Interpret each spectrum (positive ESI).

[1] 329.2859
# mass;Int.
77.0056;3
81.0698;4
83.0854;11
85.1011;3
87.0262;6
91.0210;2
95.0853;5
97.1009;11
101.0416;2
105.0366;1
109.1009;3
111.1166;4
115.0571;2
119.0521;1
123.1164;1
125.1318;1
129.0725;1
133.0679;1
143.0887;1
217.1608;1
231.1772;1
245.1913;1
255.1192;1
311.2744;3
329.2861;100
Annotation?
Ion C20H41OS+, likely [M+H]+ of C20H40OS; structure open. tR 7.0 min.
Fragment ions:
- 329.2861 C20H41OS+ (precursor)
- 231.1772 C13H27OS+ (loss of C7H14)
- 217.1608 C12H25OS+ (loss of C8H16)
- 143.0887 C8H15S+ (loss of C12H26O)
- 133.0679 C6H13OS+ (loss of C14H28)
- 129.0725 C7H13S+
- 125.1318 C9H17+
- 123.1164 C9H15+
- 119.0521 C5H11OS+
- 115.0571 C6H11S+
- 111.1166 C8H15+
- 109.1009 C8H13+
- 105.0366 C4H9OS+
- 101.0416 C5H9S+
- 97.1009 C7H13+
- 95.0853 C7H11+
- 91.0210 C3H7OS+
- 87.0262 C4H7S+
- 85.1011 C6H13+
- 83.0854 C6H11+
- 81.0698 C6H9+
- 77.0056 C2H5OS+

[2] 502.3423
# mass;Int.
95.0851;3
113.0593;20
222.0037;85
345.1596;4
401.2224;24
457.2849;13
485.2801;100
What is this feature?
Neutral losses: C2H7N to 457.2849. Small ions: 113.0593 C6H9O2+. No confident formula. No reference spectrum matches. tR 7.0 min.

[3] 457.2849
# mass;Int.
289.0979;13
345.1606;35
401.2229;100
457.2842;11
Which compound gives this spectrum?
Ion C28H42O3P+, likely [M+H]+ of C28H41O3P; structure open. tR 7.0 min.
Structure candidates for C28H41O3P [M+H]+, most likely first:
- CC(C)(C)c1cc(C(C)(C)C)c2op(O)oc3c(C(C)(C)C)cc(C(C)(C)C)cc3c2c1 (27%)
- other (73%)
Fragment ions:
- 457.2842 C28H42O3P+ (precursor)
- 401.2229 C24H34O3P+ (loss of C4H8)
- 345.1606 C20H26O3P+ (loss of C8H16)
- 289.0979 C16H18O3P+ (loss of C12H24)

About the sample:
Source: Homo sapiens
Acquired on: Q Exactive
Material: tooth powder
Extract: methanol-water (1:1)
Clinical group: no disease reported
Method: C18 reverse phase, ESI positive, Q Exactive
Title: phase2 1000 teeth
